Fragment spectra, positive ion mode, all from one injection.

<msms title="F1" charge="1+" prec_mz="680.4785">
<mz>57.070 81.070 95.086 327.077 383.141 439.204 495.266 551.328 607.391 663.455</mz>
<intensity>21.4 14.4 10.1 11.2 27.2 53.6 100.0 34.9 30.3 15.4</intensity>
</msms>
Likely Tris(2,4-di-tert-butylphenyl)phosphate, CC(C)(C)c1ccc(OP(=O)(Oc2ccc(C(C)(C)C)cc2C(C)(C)C)Oc2ccc(C(C)(C)C)cc2C(C)(C)C)c(C(C)(C)C)c1 (C42H63O4P, [M+NH4]+). Eluted at 6.0 min.
Peak formulas, by exact mass: 663.455 C42H64O4P+ loss of NH3; 607.391 C38H56O4P+ loss of C4H11N; 551.328 C34H48O4P+; 495.266 C30H40O4P+; 439.204 C26H32O4P+; 383.141 C22H24O4P+; 327.077 C18H16O4P+; 95.086 C7H11+; 81.070 C6H9+; 57.070 C4H9+ (*C(C)(C)C)
Structure candidates for C42H63O4P [M+NH4]+, most likely first: Tris(2,4-di-tert-butylphenyl)phosphate, CC(C)(C)c1ccc(OP(=O)(Oc2ccc(C(C)(C)C)cc2C(C)(C)C)Oc2ccc(C(C)(C)C)cc2C(C)(C)C)c(C(C)(C)C)c1: 82%; other: 18%

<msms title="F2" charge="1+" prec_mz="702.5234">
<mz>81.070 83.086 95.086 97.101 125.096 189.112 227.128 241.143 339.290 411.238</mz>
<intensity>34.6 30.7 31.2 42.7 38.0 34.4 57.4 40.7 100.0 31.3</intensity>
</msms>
Small ions: 97.101 C7H13+, 95.086 C7H11+, 83.086 C6H11+, 81.070 C6H9+. No formula scored well. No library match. Eluted at 6.0 min.

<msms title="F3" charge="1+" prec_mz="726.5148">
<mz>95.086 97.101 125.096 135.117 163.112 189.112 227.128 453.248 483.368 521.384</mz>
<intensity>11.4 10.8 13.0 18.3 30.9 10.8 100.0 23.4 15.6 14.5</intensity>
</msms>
C40H72NO10+; most likely C40H68O10 as [M+NH4]+. No structure assigned. Eluted at 6.0 min.
Peak formulas, by exact mass: 521.384 C31H53O6+; 483.368 C28H51O6+; 453.248 C24H37O8+; 227.128 C12H19O4+; 189.112 C9H17O4+; 163.112 C11H15O+; 135.117 C10H15+; 97.101 C7H13+; 95.086 C7H11+

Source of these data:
Organism: Homo sapiens
Instrument: Q Exactive
Preparation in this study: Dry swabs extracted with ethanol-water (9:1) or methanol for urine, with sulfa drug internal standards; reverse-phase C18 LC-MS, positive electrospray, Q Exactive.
Run details: material: arm skin; extract: ethanol-water (9:1); clinical group: healthy; method: C18 positive ESI, Q Exactive
Title: Amerindians UrbanizationGradient
MassIVE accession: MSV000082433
